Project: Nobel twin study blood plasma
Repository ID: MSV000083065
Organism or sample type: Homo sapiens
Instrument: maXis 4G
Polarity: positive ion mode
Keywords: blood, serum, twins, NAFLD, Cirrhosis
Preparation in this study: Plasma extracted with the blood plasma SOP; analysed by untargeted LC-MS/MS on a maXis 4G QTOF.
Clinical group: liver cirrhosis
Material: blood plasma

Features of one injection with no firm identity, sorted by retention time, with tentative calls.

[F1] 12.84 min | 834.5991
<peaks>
184.073 (100) (C5H15NO4P+)
834.599 (13) (C48H85NO8P+ precursor)
830.562 (8)
185.076 (8)
146.983 (8) (C4H4O4P+)
832.571 (7)
831.571 (6)
818.607 (5)
812.626 (5)
830.609 (4)
625.508 (3)
820.616 (3)
184.022 (3)
125.001 (3)
</peaks>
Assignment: Likely the lipid PC 40:6 (C48H84NO8P, [M+H]+).

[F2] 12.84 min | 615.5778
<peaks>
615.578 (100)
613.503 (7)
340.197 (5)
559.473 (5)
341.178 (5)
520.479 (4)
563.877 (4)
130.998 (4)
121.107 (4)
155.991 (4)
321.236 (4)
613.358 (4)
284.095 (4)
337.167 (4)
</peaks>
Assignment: Tentative composition C38H76N2NaO2+. Another ion of the same compound would help confirm this.

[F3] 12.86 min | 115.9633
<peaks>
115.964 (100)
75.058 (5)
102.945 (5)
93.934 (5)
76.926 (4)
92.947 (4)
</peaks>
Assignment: Likely inorganic or metal-containing ion.

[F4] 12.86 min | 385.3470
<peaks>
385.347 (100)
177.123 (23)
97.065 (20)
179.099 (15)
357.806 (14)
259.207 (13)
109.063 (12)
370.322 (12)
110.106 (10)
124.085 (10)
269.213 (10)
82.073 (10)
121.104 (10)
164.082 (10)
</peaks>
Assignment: Tentative composition C27H45O+. A better scan would help confirm this.

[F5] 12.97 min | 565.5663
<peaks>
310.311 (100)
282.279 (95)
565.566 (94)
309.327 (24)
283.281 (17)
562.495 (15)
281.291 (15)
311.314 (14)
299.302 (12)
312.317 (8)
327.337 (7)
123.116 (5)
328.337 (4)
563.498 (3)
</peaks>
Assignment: Composition C36H73N2O2+; not identified further. A better scan would help confirm this.

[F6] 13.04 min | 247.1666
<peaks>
124.086 (100) (C6H10N3+)
125.090 (15)
148.084 (10)
223.971 (6)
205.122 (5)
126.091 (4)
167.092 (4)
190.100 (4)
120.050 (4)
235.897 (4)
132.965 (4)
130.999 (4)
135.116 (4)
199.990 (4)
</peaks>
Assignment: Composition C12H19N6+; not identified further. A better scan would help confirm this.

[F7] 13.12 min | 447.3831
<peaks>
447.384 (100) (C29H51O3+ precursor)
165.091 (70) (C10H13O2+)
429.372 (44) (C29H49O2+)
135.078 (36)
163.075 (28) (C10H11O2+)
166.096 (18)
430.375 (18)
139.073 (11)
123.118 (6)
181.085 (5) (C10H13O3+)
109.100 (5) (C8H13+)
136.084 (4)
153.088 (4)
401.389 (4)
</peaks>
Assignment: Ion C29H51O3+, likely [M+H]+ of C29H50O3; structure open. Class: Prenol lipids. A better scan would help confirm this.
Candidates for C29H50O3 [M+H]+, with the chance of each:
- Tocopherylquinone, CC1=C(C)C(=O)C(CCC(C)(O)CCCC(C)CCCC(C)CCCC(C)C)=C(C)C1=O (41%)
- Cc1c(O)c(C)c2c(c1CO)OC(C)(CCCC(C)CCCC(C)CCCC(C)C)CC2 (9%)
- 13-hydroxy-alpha-tocopherol, Cc1c(C)c2c(c(C)c1O)CCC(C)(CCCC(C)CCCC(C)CCCC(C)CO)O2 (4%)
- Cc1c(C)c2c(c(C)c1O)CCC(C)(CCCC(C)CC(O)CC(C)CCCC(C)C)O2 (3%)
- none of these (43%)

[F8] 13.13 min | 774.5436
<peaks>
184.073 (100) (C5H15NO4P+)
385.276 (30) (C28H35N+•)
774.543 (15) (C45H77NO7P+ precursor)
633.521 (14) (C43H69O3+)
390.280 (13)
386.275 (12)
185.077 (10)
772.593 (10)
770.511 (6)
634.544 (5)
771.608 (5)
146.981 (5)
770.591 (5)
693.993 (5)
</peaks>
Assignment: Tentative composition C45H77NO7P+. Class: Glycerophospholipids.
